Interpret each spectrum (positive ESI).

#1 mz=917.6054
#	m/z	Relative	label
1	163.112	100	C11H15O+
2	471.241	91	C27H35O7+
3	527.303	88	C31H43O7+
4	415.176	82	C23H27O7+
5	219.175	42	C15H23O+ (*Cc1cc(C(C)(C)C)c(O)c(C(C)(C)C)c1)
6	637.306	28	C36H45O10+
7	581.242	26	C32H37O10+
8	149.060	23	C9H9O2+
9	107.049	22	C7H7O+ hydroxybenzyl
10	472.241	20
11	693.365	19	C40H53O10+
12	528.307	18
13	731.425	17
14	563.231	16	C32H35O9+
15	164.115	16
16	675.357	14	C40H51O9+
17	619.299	13
18	416.182	13
Result: [M+H]+ of C56H84O10, probably CC(C)(C)c1cc(CCC(=O)OCC(CO)(COC(=O)CCc2cc(C(C)(C)C)c(O)c(C(C)(C)C)c2)COC(=O)CCc2cc(C(C)(C)C)c(O)c(C(C)(C)C)c2)cc(C(C)(C)C)c1O. (p = 0.72). RT = 324 s.
Candidates for C56H84O10 [M+H]+, with the chance of each: CC(C)(C)c1cc(CCC(=O)OCC(CO)(COC(=O)CCc2cc(C(C)(C)C)c(O)c(C(C)(C)C)c2)COC(=O)CCc2cc(C(C)(C)C)c(O)c(C(C)(C)C)c2)cc(C(C)(C)C)c1O: 0.72; other: 0.28

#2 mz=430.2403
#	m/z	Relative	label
1	216.124	100	C10H18NO4+
2	115.040	41	C5H7O3+ (*C(=O)CCC(=O)OC)
3	99.045	36	C5H7O2+
4	123.117	30	C9H15+
5	159.062	27
6	81.072	13
7	89.062	10
8	215.146	9
9	241.032	8
10	100.044	8
11	102.092	8	C5H12NO+
12	185.125	8
13	217.023	8
14	141.040	7	C3H9O6+
15	105.070	7	C8H9+
16	159.127	7
17	382.093	7
18	144.066	7	C6H10NO3+
Result: [M+H]+ of C21H35NO8, probably COC(=O)CCC(=O)OCCN1C(C)(C)CC(OC(=O)CCC(=O)OC)CC1(C)C. (p = 0.74). RT = 135 s.
Candidates for C21H35NO8 [M+H]+, with the chance of each: COC(=O)CCC(=O)OCCN1C(C)(C)CC(OC(=O)CCC(=O)OC)CC1(C)C: 0.74; other: 0.26

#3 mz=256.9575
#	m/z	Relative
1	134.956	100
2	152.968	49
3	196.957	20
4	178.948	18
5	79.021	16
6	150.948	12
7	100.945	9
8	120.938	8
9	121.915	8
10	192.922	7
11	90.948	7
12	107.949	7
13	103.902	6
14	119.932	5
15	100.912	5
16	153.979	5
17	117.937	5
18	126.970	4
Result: Likely inorganic or metal-containing ion. (p = 0.80). RT = 480 s

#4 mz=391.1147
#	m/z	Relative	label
1	391.120	100	C23H19O6+ precursor
2	361.073	12	C21H13O6+
3	347.093	10	C21H15O5+
4	333.077	8	C20H13O5+
5	376.095	8
6	375.088	4	C22H15O6+
7	319.100	4	C20H15O4+
8	305.079	3	C19H13O4+
9	304.074	3
10	303.067	3	C19H11O4+
11	373.112	3
12	362.075	3
13	332.071	3
14	363.128	3
15	334.085	2
16	359.095	2	C22H15O5+
17	187.039	2	C11H7O3+
18	276.081	2
Result: [M+H]+ of C23H18O6; best candidate, uncertain: COc1cc2c(cc1OC)-c1c(oc3c4c(ccc3c1=O)OC(C)(C)C=C4)C2=O. (p = 0.65). RT = 209 s.
Candidates, with the chance of each: COc1cc2c(cc1OC)-c1c(oc3c4c(ccc3c1=O)OC(C)(C)C=C4)C2=O as [M+H]+: 0.65; C=C(C)C1Cc2c(ccc3c2OC2C(O)Oc4cc(OC)c(OC)cc4C2(O)C3=O)O1 as [M+H-2H2O]+: 0.10; other: 0.25

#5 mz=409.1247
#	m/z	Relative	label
1	377.105	100	C22H17O6+
2	378.109	34
3	349.113	24
4	334.087	23
5	291.066	21	C18H11O4+
6	203.070	19	C12H11O3+
7	362.080	17
8	319.062	17	C19H11O5+
9	309.084	14
10	363.085	13	C21H15O6+
11	367.118	13	C21H19O6+
12	263.071	12	C17H11O3+
13	359.096	11
14	187.045	10
15	335.064	10
16	347.052	10	C20H11O6+
17	335.087	9
18	391.121	9	C23H19O6+
Result: Tentative composition C23H21O7+. (p = 0.52). RT = 210 s.
Candidates, with the chance of each: 6a,12a-Didehydroamorphigenin, C=C(CO)C1Cc2c(ccc3c(=O)c4c(oc23)COc2cc(OC)c(OC)cc2-4)O1 as [M+H]+: 0.21; C=C(C)C1Cc2c(ccc3c(=O)c4c(oc23)C(O)Oc2cc(OC)c(OC)cc2-4)O1 as [M+H]+: 0.05; C=C(C)C1Cc2c(ccc3c2OC2COC4(OC)C=C(OC)C(=O)C=C4C2(O)C3=O)O1 as [M+H-H2O]+: 0.03; other: 0.71

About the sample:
Instrument: Maxis II HD Bruker q-TOF
Material: 1-(3,4-dihydroxyphenyl)-7-(4-hydroxyphenyl)heptan-3-one
Run type: standard
Study: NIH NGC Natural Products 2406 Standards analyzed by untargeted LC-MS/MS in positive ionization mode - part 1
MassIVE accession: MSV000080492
